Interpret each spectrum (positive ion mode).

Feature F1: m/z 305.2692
# LARGE, 40-100%
57.070 [C4H9+], 71.086 [C5H11+], 85.101 [C6H13+], 89.060, 90.977, 151.097 [C6H15O4+]
# MEDIUM, 10-40%
133.086
# SMALL, 0-10%
58.015, 73.065 [C4H9O+], 87.044 [C4H7O2+], 107.967
Annotation: [M+H]+ of C17H36O4; a weak lead is 2-[2-(2-undecoxyethoxy)ethoxy]ethanol, CCCCCCCCCCCOCCOCCOCCO or something close to it. Class: Organooxygen compounds. Confidence 0.69. tR 314 s.
Ranked candidates for C17H36O4 [M+H]+: 2-[2-(2-undecoxyethoxy)ethoxy]ethanol, CCCCCCCCCCCOCCOCCOCCO (0.69); 2-[2-[2-(2-methyldecoxy)ethoxy]ethoxy]ethanol, CCCCCCCCC(C)COCCOCCOCCO (0.04); not listed (0.27)

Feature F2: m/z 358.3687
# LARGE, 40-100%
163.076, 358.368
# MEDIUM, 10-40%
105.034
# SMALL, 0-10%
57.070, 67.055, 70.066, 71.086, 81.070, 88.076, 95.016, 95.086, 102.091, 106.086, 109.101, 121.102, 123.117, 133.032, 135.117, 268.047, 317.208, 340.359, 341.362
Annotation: Ion formula C22H48NO2+; adduct and structure open. tR 315 s.

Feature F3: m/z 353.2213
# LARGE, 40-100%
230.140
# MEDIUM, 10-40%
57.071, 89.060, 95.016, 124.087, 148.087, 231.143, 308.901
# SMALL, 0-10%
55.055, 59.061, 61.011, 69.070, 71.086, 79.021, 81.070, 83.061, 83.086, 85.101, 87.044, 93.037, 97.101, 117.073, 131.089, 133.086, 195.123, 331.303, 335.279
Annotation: Likely magnesium adduct ion: MgC13H35N3O4S+. A better scan would help confirm this. Confidence 0.66. tR 315 s.

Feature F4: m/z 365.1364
# LARGE, 40-100%
365.136 [precursor]
# MEDIUM, 10-40%
89.060, 195.123
# SMALL, 0-10%
57.070 [C4H9+], 59.050 [C3H7O+], 60.066, 62.054, 64.978, 69.071 [C5H9+], 71.086 [C5H11+], 72.007, 85.101 [C6H13+], 87.044 [C4H7O2+], 97.101 [C7H13+], 107.071 [C4H11O3+], 109.101 [C8H13+], 133.086, 151.096 [C6H15O4+], 177.112, 216.786, 243.100, 349.298
Annotation: [M+Na]+ of C20H22O5; a weak lead is Di(propylene glycol) dibenzoate, CC(COCC(C)OC(=O)c1ccccc1)OC(=O)c1ccccc1 or something close to it. Confidence 0.56. tR 315 s.
Ranked candidates for C20H22O5 [M+Na]+: Di(propylene glycol) dibenzoate, CC(COCC(C)OC(=O)c1ccccc1)OC(=O)c1ccccc1 (0.12); 3-(3-benzoyloxypropoxy)propyl benzoate, O=C(OCCCOCCCOC(=O)c1ccccc1)c1ccccc1 (0.05); not listed (0.83)

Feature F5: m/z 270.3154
# LARGE, 40-100%
270.315 [precursor]
# MEDIUM, 10-40%
57.070 [C4H9+], 71.086 [C5H11+], 85.101 [C6H13+], 227.175, 254.248
# SMALL, 0-10%
58.074, 67.055, 69.070 [C5H9+], 72.089, 81.070, 83.086 [C6H11+], 85.065, 95.086, 97.101 [C7H13+], 100.112 [C6H14N+], 107.086, 109.101, 111.117 [C8H15+], 123.117, 124.088, 135.117, 137.132, 148.087, 209.165, 230.141, 230.248, 235.207
Annotation: Ion formula probably C18H40N+. Confidence 0.87. tR 316 s.

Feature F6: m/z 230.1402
# LARGE, 40-100%
230.140 [precursor]
# MEDIUM, 10-40%
148.087 [C8H10N3+ (loss of C4H6N2)]
# SMALL, 0-10%
72.081 [C4H10N+], 83.086 [C6H11+], 124.087 [C6H10N3+], 131.050, 147.065 [C7H7N4+ (loss of C5H9N)], 149.070, 162.998, 174.128, 189.114 [C10H13N4+ (loss of C2H3N)], 190.097, 199.942
Annotation: Ion formula C12H16N5+; adduct and structure open. A better scan would help confirm this. Confidence 0.96. tR 316 s.

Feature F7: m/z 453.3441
# LARGE, 40-100%
59.050 [C3H7O+], 453.344 [precursor]
# MEDIUM, 10-40%
57.034 [C3H5O+], 87.044 [C4H7O2+], 89.060, 100.112 [C6H14N+], 117.091 [C6H13O2+], 133.086, 182.154 [C11H20NO+], 209.165 [C12H21N2O+], 210.150 [C12H20NO2+], 435.334 [C24H43N4O3+ (loss of H2O)], 436.336
# SMALL, 0-10%
57.070 [C4H9+], 71.086 [C5H11+], 83.086 [C6H11+], 85.101 [C6H13+], 101.071 [C4H9N2O+], 101.115, 127.086 [C6H11N2O+], 139.087 [C7H11N2O+], 210.168, 211.152, 226.192 [C12H24N3O+], 336.226 [C18H30N3O3+], 371.163, 375.383, 413.267
Annotation: Ion formula probably C24H45N4O4+. Confidence 0.78. tR 316 s.

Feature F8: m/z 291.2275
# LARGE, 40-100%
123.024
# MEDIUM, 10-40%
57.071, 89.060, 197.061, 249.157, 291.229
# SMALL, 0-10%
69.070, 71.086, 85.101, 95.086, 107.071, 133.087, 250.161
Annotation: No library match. Formula: undetermined. Low-mass fragments fit 89.060 C4H9O2+, 85.101 C6H13+, 57.071 C4H9+. tR 317 s.

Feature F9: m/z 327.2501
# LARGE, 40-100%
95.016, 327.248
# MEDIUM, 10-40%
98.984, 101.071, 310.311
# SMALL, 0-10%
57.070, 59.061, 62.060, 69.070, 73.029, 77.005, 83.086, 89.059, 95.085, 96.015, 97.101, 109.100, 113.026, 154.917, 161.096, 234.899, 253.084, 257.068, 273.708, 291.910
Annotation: Ion formula C17H36NaO4+; adduct and structure open. Another ion of the same compound would help confirm this. tR 317 s.

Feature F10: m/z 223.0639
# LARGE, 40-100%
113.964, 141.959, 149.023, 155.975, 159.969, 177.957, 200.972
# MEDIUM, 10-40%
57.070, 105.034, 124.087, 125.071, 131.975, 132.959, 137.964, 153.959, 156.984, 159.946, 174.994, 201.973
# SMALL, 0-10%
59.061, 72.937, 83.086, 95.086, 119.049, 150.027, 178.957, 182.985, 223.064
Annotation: Reads as inorganic or metal-containing ion. Confidence 0.80. tR 318 s.

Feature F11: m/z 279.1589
# LARGE, 40-100%
149.024 [C8H5O3+]
# MEDIUM, 10-40%
57.070 [C4H9+], 150.027
# SMALL, 0-10%
167.034
Annotation: [M+H]+ of C16H22O4; a weak lead is Dibutyl phthalate, CCCCOC(=O)c1ccccc1C(=O)OCCCC or something close to it. Class: Benzene and substituted derivatives. Confidence 0.55. tR 319 s.
Ranked candidates for C16H22O4 [M+H]+: Dibutyl phthalate, CCCCOC(=O)c1ccccc1C(=O)OCCCC (0.55); Diisobutyl phthalate, CC(C)COC(=O)c1ccccc1C(=O)OCC(C)C (0.11); not listed (0.34)

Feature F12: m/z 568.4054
# LARGE, 40-100%
57.034 [C3H5O+]
# MEDIUM, 10-40%
59.050 [C3H7O+], 87.044 [C4H7O2+], 99.081 [C6H11O+], 115.075 [C6H11O2+], 157.123 [C9H17O2+]
# SMALL, 0-10%
58.037, 64.926, 64.978, 71.086, 81.070 [C6H9+], 100.083, 101.096 [C6H13O+], 133.086, 158.126, 168.021, 215.164, 242.284, 424.188, 447.348
Annotation: Likely formula C28H54O10 ([M+NH4]+, ion C28H58NO10+). Confidence 0.85. tR 319 s.

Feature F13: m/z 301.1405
# LARGE, 40-100%
301.139 [precursor]
# SMALL, 0-10%
57.070 [C4H9+], 71.086 [C5H11+], 74.096, 80.948, 81.070 [C6H9+], 83.086 [C6H11+], 88.076, 89.060, 90.977, 95.086 [C7H11+], 97.101 [C7H13+], 245.079 [C12H14NaO4+ (loss of C4H8)], 282.278, 284.221, 284.297
Annotation: [M+Na]+ of C16H22O4; a weak lead is Dibutyl phthalate, CCCCOC(=O)c1ccccc1C(=O)OCCCC or something close to it. Class: Benzene and substituted derivatives. Another ion of the same compound would help confirm this. Confidence 0.52. tR 319 s.

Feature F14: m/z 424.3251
# LARGE, 40-100%
57.070 [C4H9+], 71.086 [C5H11+], 73.029 [C3H5O2+], 85.101 [C6H13+], 89.060 [C4H9O2+], 133.086 [C6H13O3+], 239.149 [C10H23O6+], 379.306 [C20H43O6+ (loss of CH3NO)]
# MEDIUM, 10-40%
83.086 [C6H11+], 177.112 [C8H17O4+], 380.310
# SMALL, 0-10%
59.050 [C3H7O+], 87.044 [C4H7O2+], 90.977, 97.101, 99.117, 117.091, 134.089, 141.164 [C10H21+], 151.097, 220.936, 229.215, 240.153, 260.318, 273.241, 357.149, 382.318, 424.329 [precursor]
Annotation: Likely formula C21H42O7 ([M+NH4]+, ion C21H46NO7+). Confidence 0.82. tR 319 s.
Ranked candidates for C21H42O7 [M+NH4]+: CCCCCCCCCCOCCOCCOCCOCCOCCOC=O (in silico) (0.17); not listed (0.83)

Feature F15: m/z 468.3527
# LARGE, 40-100%
71.086 [C5H11+], 73.029 [C3H5O2+], 85.101 [C6H13+], 89.060 [C4H9O2+], 133.086 [C6H13O3+], 227.176
# MEDIUM, 10-40%
57.070 [C4H9+], 87.044 [C4H7O2+], 100.112, 177.112 [C8H17O4+], 283.176 [C12H27O7+], 423.332 [C22H47O7+ (loss of CH3NO)], 453.344
# SMALL, 0-10%
59.061, 64.978, 69.071 [C5H9+], 83.085 [C6H11+], 99.117, 101.071, 205.109 [C9H17O5+], 209.165, 228.178, 229.217 [C14H29O2+], 273.243, 280.111, 389.969, 424.334, 447.347
Annotation: Likely formula C23H46O8 ([M+NH4]+, ion C23H50NO8+). Confidence 0.80. tR 319 s.
Ranked candidates for C23H46O8 [M+NH4]+: CCCCCCCCCCOCCOCCOCCOCCOCCOCCOC=O (in silico) (0.19); not listed (0.81)

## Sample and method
Mass spectrometer: Q Exactive
Method: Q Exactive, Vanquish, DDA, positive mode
Run type: blank
Project: cyclic peptide 94NPD2 - positive mode
